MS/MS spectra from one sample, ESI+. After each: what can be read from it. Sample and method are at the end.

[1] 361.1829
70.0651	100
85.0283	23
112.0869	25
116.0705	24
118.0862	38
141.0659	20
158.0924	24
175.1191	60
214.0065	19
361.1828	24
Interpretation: Fragments with one fitting formula: 158.0924 C6H12N3O2+, 141.0659 C6H9N2O2+, 118.0862 C5H12NO2+, 116.0705 C5H10NO2+, 112.0869 C5H10N3+, 85.0283 C4H5O2+, 70.0651 C4H8N+. Formula candidates: C13H25N6O6+ (92% of fragment height). tR 0.8 min.

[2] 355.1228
70.0648	15	C4H8N+
110.0709	16	C5H8N3+
185.0529	25	C5H10N2NaO4+
211.0687	33	C7H12N2NaO4+
268.0906	13	C9H15N3NaO5+ (loss of C3H5NO2)
280.0905	11	C10H15N3NaO5+ (loss of C2H5NO2)
298.1009	23	C10H17N3NaO6+ (loss of C2H3NO)
325.1114	17	C11H18N4NaO6+ (loss of CH2O)
337.1113	9	C12H18N4NaO6+ (loss of H2O)
355.1222	100	C12H20N4NaO7+ precursor
Interpretation: Best ion formula, uncertain: C12H20N4NaO7+. (p = 0.83). tR 0.8 min.

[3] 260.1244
68.0498	5	C4H6N+
70.0655	100	C4H8N+
72.0812	4	C4H10N+
86.0605	34	C4H8NO+
127.0875	24	C6H11N2O+
143.0827	5
Interpretation: Tentatively Gly-Pro-Ser, NCC(=O)N1CCCC1C(=O)NC(CO)C(=O)O or a related isomer (C10H17N3O5, [M+H]+). (p = 0.60). tR 0.9 min.
Candidates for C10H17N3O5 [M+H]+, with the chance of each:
0.60 Gly-Pro-Ser, NCC(=O)N1CCCC1C(=O)NC(CO)C(=O)O
0.40 none of these

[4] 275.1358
60.0557	11
70.0651	100	C4H8N+
71.0492	9	C4H7O+
71.0685	18
95.0604	10	C5H7N2+
100.0394	11	C4H6NO2+
112.0870	16	C5H10N3+
115.0867	8	C5H11N2O+
116.0707	17	C5H10NO2+
175.1192	20	C6H15N4O2+
Interpretation: Tentatively 5-carbamimidamido-2-(3-carboxypropanoylamino)pentanoic acid, NC(N)=NCCCC(NC(=O)CCC(=O)O)C(=O)O or a related isomer (C10H18N4O5, [M+H]+). Class: Carboxylic acids and derivatives. (p = 0.58). tR 0.9 min.

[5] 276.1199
58.0649	20	C3H8N+
60.0806	17	C3H10N+
70.0648	100	C4H8N+
71.0682	36
84.0441	26	C4H6NO+
86.0961	13	C5H12N+
127.0864	13	C6H11N2O+
141.0115	35
147.0763	11	C5H11N2O3+
200.0853	79
Interpretation: Ion C10H18N3O6+, likely [M+H]+ of C10H17N3O6; structure open. This scan alone may not settle the call. (p = 0.77). tR 0.9 min.

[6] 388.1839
70.0650	100	C4H8N+
71.0684	5
127.0865	70	C6H11N2O+
145.0607	10	C5H9N2O3+
155.0814	27	C7H11N2O2+
226.1189	6	C10H16N3O3+
229.1185	4	C10H17N2O4+
230.1216	7
242.1138	6	C10H16N3O4+
Interpretation: Ion C15H26N5O7+, likely [M+H]+ of C15H25N5O7; structure open. Class: Polypeptides. (p = 0.77). tR 0.9 min.

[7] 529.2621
86.0599	10	C4H8NO+
127.0865	68	C6H11N2O+
132.0654	14	C5H10NO3+
155.0814	37	C7H11N2O2+
171.0765	5	C7H11N2O3+
187.1078	23	C8H15N2O3+
229.1184	100	C10H17N2O4+
244.1291	11	C10H18N3O4+
286.1401	35	C12H20N3O5+
357.1767	15	C15H25N4O6+
Interpretation: Ion C22H37N6O9+, likely [M+H]+ of C22H36N6O9; structure open. (p = 0.77). tR 0.9 min.

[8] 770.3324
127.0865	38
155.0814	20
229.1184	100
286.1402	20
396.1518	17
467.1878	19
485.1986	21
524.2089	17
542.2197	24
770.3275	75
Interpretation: Fragments with one fitting formula: 155.0814 C7H11N2O2+, 127.0865 C6H11N2O+. tR 0.9 min.

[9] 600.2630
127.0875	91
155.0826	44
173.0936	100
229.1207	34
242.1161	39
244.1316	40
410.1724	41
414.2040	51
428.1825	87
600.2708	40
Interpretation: Not annotated. tR 0.9 min.

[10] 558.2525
84.0441	26	C4H6NO+
101.0708	28	C4H9N2O+
127.0865	39	C6H11N2O+
141.0657	18	C6H9N2O2+
155.0814	20	C7H11N2O2+
159.0764	12	C6H11N2O3+
187.0714	16	C7H11N2O4+
187.1079	100	C8H15N2O3+
244.1300	42
372.1515	12	C14H22N5O7+
Interpretation: Best ion formula, uncertain: C22H36N7O10+. Another ion of the same compound would help confirm this. (p = 0.58). tR 0.9 min.

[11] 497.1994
70.0650	77	C4H8N+
127.0866	10	C6H11N2O+
132.0656	12	C5H10NO3+
138.0550	7	C7H8NO2+
155.0453	7	C6H7N2O3+
155.0817	5	C7H11N2O2+
212.0672	16	C10H12O5+•
229.1190	100	C10H17N2O4+
269.0891	9
286.1409	5
Interpretation: Tentatively (NAG)(NAM)-None, CC(=O)NC1C(OC2C(CO)OC(O)C(NC(C)=O)C2OC(C)C(=O)O)OC(CO)C(O)C1O or a related isomer (C19H32N2O13, [M+H]+). Class: Organooxygen compounds. This scan alone may not settle the call. (p = 0.68). tR 0.9 min.
Candidates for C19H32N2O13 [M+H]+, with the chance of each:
0.19 (NAG)(NAM)-None, CC(=O)NC1C(OC2C(CO)OC(O)C(NC(C)=O)C2OC(C)C(=O)O)OC(CO)C(O)C1O
0.12 beta-MurNAc-(1->4)-GlcpNAc, CC(=O)NC1C(O)OC(CO)C(OC2OC(CO)C(O)C(OC(C)C(=O)O)C2NC(C)=O)C1O
0.69 none of these

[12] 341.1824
70.0651	100	C4H8N+
127.0866	28	C6H11N2O+
153.1022	6	C8H13N2O+
155.0815	14	C7H11N2O2+
187.1078	49	C8H15N2O3+
244.1292	8	C10H18N3O4+ (loss of C5H7NO)
Interpretation: Likely CC(NC(=O)C1CCCN1C(=O)CNC(=O)C1CCCN1)C(=O)O or a close isomer (C15H24N4O5, [M+H]+). Class: Polypeptides. (p = 0.76). tR 0.9 min.
Candidates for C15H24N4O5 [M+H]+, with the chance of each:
0.76 CC(NC(=O)C1CCCN1C(=O)CNC(=O)C1CCCN1)C(=O)O
0.24 none of these

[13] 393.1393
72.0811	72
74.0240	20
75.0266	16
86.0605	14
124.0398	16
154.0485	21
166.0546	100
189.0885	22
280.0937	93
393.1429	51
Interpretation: Fragments with one fitting formula: 124.0398 C6H6NO2+, 86.0605 C4H8NO+, 74.0240 C2H4NO2+, 72.0811 C4H10N+. tR 0.9 min.

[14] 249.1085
56.0493	53	C3H6N+
74.0598	99	C3H8NO+
84.0441	100	C4H6NO+
102.0547	56	C4H8NO2+
120.0653	52	C4H10NO3+
130.0497	14	C5H8NO3+
140.0705	9	C7H10NO2+
186.0762	6	C8H12NO4+ (loss of CH5NO2)
Interpretation: Likely gamma-glutamylthreonine, CC(O)C(NC(=O)CCC(N)C(=O)O)C(=O)O (C9H16N2O6, [M+H]+). Class: Carboxylic acids and derivatives. (p = 0.77). tR 1.0 min.
Candidates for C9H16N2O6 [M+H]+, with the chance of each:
0.77 gamma-glutamylthreonine, CC(O)C(NC(=O)CCC(N)C(=O)O)C(=O)O
0.23 none of these

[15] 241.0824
55.0542	14	C4H7+
67.0541	16	C5H7+
69.0697	9	C5H9+
70.0650	15	C4H8N+
81.0697	15	C6H9+
84.0442	100	C4H6NO+
91.0541	11	C7H7+
93.0698	9	C7H9+
95.0854	16	C7H11+
130.0498	17	C5H8NO3+
Interpretation: The ion is C10H13N2O5+. Class: Carboxylic acids and derivatives. This scan alone may not settle the call. (p = 0.97). tR 1.0 min.
Candidates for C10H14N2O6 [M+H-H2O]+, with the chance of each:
0.19 PyroGlu-Glu, O=C(O)CCC(NC(=O)C1CCC(=O)N1)C(=O)O
0.04 O=C(O)CCC1N=C(O)C(CCC(=O)O)N=C1O
0.03 NC(CCC(=O)O)C(=O)N1C(=O)CCC1C(=O)O (in silico)
0.74 none of these

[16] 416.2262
70.0648	100	C4H8N+
71.0681	25
115.0861	12	C5H11N2O+
127.0860	8	C6H11N2O+
140.0814	11	C6H10N3O+
158.0921	10	C6H12N3O2+
175.1185	13	C6H15N4O2+
176.1210	8
255.1448	13	C11H19N4O3+
256.1476	31
Interpretation: Ion C16H30N7O6+, likely [M+H]+ of C16H29N7O6; structure open. Class: Polypeptides. This scan alone may not settle the call. (p = 0.88). tR 1.0 min.

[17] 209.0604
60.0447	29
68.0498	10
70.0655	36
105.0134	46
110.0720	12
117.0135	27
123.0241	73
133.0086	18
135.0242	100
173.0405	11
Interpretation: Fragments with one fitting formula: 70.0655 C4H8N+, 68.0498 C4H6N+, 60.0447 C2H6NO+. tR 1.0 min.

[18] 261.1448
68.0494	23	C4H6N+
70.0650	14	C4H8N+
86.0599	36	C4H8NO+
86.0963	10	C5H12N+
114.0550	14	C5H8NO2+
120.0808	100	C8H10N+
170.0689	5
Interpretation: Best ion formula, uncertain: C11H21N2O5+. This spectrum alone may not be enough to confirm it. (p = 0.76). tR 1.0 min.

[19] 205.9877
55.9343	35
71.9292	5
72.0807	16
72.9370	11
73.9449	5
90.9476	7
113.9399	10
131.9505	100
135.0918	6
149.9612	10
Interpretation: Likely inorganic or metal-containing ion. (p = 0.80). tR 1.0 min.

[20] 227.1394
70.0651	100	C4H8N+
71.0491	11	C4H7O+
90.0549	15	C3H8NO2+
97.0760	6	C5H9N2+
113.0709	10	C5H9N2O+
115.0866	14	C5H11N2O+
139.0867	8	C7H11N2O+ (loss of C4H8O2)
141.0659	5	C6H9N2O2+ (loss of C5H10O)
159.0765	12	C6H11N2O3+ (loss of C5H8)
184.1084	16
Interpretation: Ion C11H19N2O3+, likely [M+H]+ of C11H18N2O3; structure open. Class: Carboxylic acids and derivatives. (p = 0.81). tR 1.0 min.

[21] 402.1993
70.0650	57	C4H8N+
74.0600	30	C3H8NO+
84.0807	100	C5H10N+
116.0706	20	C5H10NO2+
129.1023	89	C6H13N2O+
130.0864	42	C6H12NO2+
147.0766	21	C5H11N2O3+
147.1129	43	C6H15N2O2+
238.0831	19	C10H12N3O4+
402.2018	18	C16H28N5O7+ precursor
Interpretation: Best ion formula, uncertain: C16H28N5O7+. (p = 0.52). tR 1.0 min.

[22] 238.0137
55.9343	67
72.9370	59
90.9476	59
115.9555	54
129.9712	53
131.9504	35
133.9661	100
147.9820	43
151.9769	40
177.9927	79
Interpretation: Likely inorganic or metal-containing ion. (p = 0.80). tR 1.0 min.

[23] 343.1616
70.0287	6	C3H4NO+
70.0651	100	C4H8N+
127.0865	56	C6H11N2O+
155.0814	11	C7H11N2O2+
191.0661	5	C6H11N2O5+
Interpretation: Ion C14H23N4O6+, likely [M+H]+ of C14H22N4O6; structure open. Class: Carboxylic acids and derivatives. This scan alone may not settle the call. (p = 0.86). tR 1.0 min.
Candidates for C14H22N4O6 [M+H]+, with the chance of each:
0.16 NCC(=O)N1CCCC1C(=O)N1CC(O)CC1C(=O)NCC(=O)O (in silico)
0.84 none of these

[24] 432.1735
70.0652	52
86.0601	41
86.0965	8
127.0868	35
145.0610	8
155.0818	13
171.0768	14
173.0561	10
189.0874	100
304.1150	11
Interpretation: Fragments with one fitting formula: 173.0561 C6H9N2O4+, 171.0768 C7H11N2O3+, 155.0818 C7H11N2O2+, 145.0610 C5H9N2O3+, 127.0868 C6H11N2O+, 86.0965 C5H12N+, 86.0601 C4H8NO+, 70.0652 C4H8N+. Formula candidates: C16H26N5O9+ (93% of fragment height). tR 1.1 min.

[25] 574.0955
101.0711	29	C4H9N2O+
127.0867	98	C6H11N2O+
155.0817	60	C7H11N2O2+
187.1082	47	C8H15N2O3+
189.0873	100	C7H13N2O4+
203.1031	45	C8H15N2O4+
244.1298	52	C10H18N3O4+
286.1407	34
301.1515	27
386.1682	32	C15H24N5O7+
Interpretation: Ion C16H26N5O14P2+, likely [M+H]+ of C16H25N5O14P2; structure open. Class: Purine nucleotides. This scan alone may not settle the call. (p = 0.91). tR 1.1 min.
Candidates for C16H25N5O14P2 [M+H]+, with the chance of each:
0.15 CC1OC(OP(=O)(O)OP(=O)(O)OCC2OC(n3cnc4c(N)ncnc43)C(O)C2O)C(O)C(O)C1O
0.03 CC(OP(=O)(OCC1OC(n2cnc3c(N)ncnc32)C(O)C1O)OP(=O)(O)O)C(O)C(O)C(O)C=O
0.82 none of these

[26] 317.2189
70.0651	39	C4H8N+
75.0552	34	C2H7N2O+
84.0808	88	C5H10N+
86.0964	67	C5H12N+
129.1024	52	C6H13N2O+
130.0864	94	C6H12NO2+
136.0620	16
137.0652	10
143.1181	100	C7H15N2O+
147.1131	66	C6H15N2O2+
Interpretation: Tentatively glycylisoleucyllysine, CCC(C)C(NC(=O)CN)C(=O)NC(CCCCN)C(=O)O or a related isomer (C14H28N4O4, [M+H]+). Class: Polypeptides. (p = 0.51). tR 1.1 min.
Candidates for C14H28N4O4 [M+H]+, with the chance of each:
0.09 glycylisoleucyllysine, CCC(C)C(NC(=O)CN)C(=O)NC(CCCCN)C(=O)O
0.04 glycylleucyllysine, CC(C)CC(NC(=O)CN)C(=O)NC(CCCCN)C(=O)O
0.87 none of these

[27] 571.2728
127.0867	100	C6H11N2O+
132.0657	9	C5H10NO3+
138.0551	10	C7H8NO2+
155.0816	50	C7H11N2O2+
204.0869	5	C8H14NO5+
229.1187	12
286.1403	77	C12H20N3O5+
Interpretation: Best ion formula, uncertain: C24H39N6O10+. Another ion of the same compound would help confirm this. (p = 0.57). tR 1.1 min.

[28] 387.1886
70.0649	100	C4H8N+
127.0864	11	C6H11N2O+
132.0653	14	C5H10NO3+
155.0814	4	C7H11N2O2+
229.1186	53	C10H17N2O4+
Interpretation: Best ion formula, uncertain: C16H27N4O7+. (p = 0.51). tR 1.1 min.

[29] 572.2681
127.0867	21	C6H11N2O+
141.0659	15	C6H9N2O2+
155.0816	11	C7H11N2O2+
159.0765	20	C6H11N2O3+
187.0714	20	C7H11N2O4+
203.1028	100	C8H15N2O4+
242.1138	14	C10H16N3O4+
260.1243	33	C10H18N3O5+
353.1455	8
389.1669	12	C15H25N4O8+
Interpretation: Best ion formula, uncertain: C23H38N7O10+. (p = 0.59). tR 1.1 min.
Candidates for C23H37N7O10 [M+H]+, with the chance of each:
0.14 CC(NC(=O)CNC(=O)C(CO)NC(=O)C1CCCN1C(=O)CN)C(=O)N1CCCC1C(=O)NC(CO)C(=O)O
0.04 NC(=O)CCC(NC(=O)CNC(=O)C(N)CO)C(=O)N1CCCC1C(=O)N1CCCC1C(=O)NC(CO)C(=O)O
0.82 none of these

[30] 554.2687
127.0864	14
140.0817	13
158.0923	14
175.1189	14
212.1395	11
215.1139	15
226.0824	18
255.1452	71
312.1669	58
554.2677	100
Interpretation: Fragments with one fitting formula: 158.0923 C6H12N3O2+, 140.0817 C6H10N3O+, 127.0864 C6H11N2O+. Formula candidates: C21H40N5O12+ (100% of fragment height). tR 1.1 min.

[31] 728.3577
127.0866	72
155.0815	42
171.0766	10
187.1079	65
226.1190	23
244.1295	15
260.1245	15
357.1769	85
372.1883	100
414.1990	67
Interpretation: Fragments with one fitting formula: 171.0766 C7H11N2O3+, 155.0815 C7H11N2O2+, 127.0866 C6H11N2O+. Formula candidates: C29H54N5O16+ (100% of fragment height). tR 1.1 min.

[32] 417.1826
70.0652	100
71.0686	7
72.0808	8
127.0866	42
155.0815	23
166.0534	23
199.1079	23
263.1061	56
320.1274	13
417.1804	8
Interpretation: Fragments with one fitting formula: 155.0815 C7H11N2O2+, 127.0866 C6H11N2O+, 72.0808 C4H10N+, 70.0652 C4H8N+. tR 1.2 min.

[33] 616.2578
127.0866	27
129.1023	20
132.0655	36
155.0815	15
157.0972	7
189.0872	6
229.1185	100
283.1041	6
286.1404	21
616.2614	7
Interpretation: Fragments with one fitting formula: 157.0972 C7H13N2O2+, 155.0815 C7H11N2O2+, 132.0655 C5H10NO3+, 129.1023 C6H13N2O+, 127.0866 C6H11N2O+. Formula candidates: C23H42N3O16+ (100% of fragment height). tR 1.2 min.

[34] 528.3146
72.0806	34	C4H10N+
127.0864	84	C6H11N2O+
129.1020	45	C6H13N2O+
155.0813	34	C7H11N2O2+
226.1552	26	C11H20N3O2+
229.1184	28	C10H17N2O4+
244.1656	94	C11H22N3O3+
301.1875	93	C13H25N4O4+
397.1913	43
528.3135	100	C23H42N7O7+ precursor
Interpretation: Ion C23H42N7O7+, likely [M+H]+ of C23H41N7O7; structure open. Class: Polypeptides. (p = 0.88). tR 1.2 min.

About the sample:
Organism: Burkholderia
Instrument: Orbitrap ID-X
Study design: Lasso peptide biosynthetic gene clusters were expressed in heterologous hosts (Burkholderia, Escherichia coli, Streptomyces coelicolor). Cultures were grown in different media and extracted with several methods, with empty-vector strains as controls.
Run details: medium: 2S4G; extract: methanol pellet extraction; method: Orbitrap ID-X LC-MS/MS
Study: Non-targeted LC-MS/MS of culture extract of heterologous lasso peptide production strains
Keywords: Lasso Peptides, Heterologous Production, Natural Products
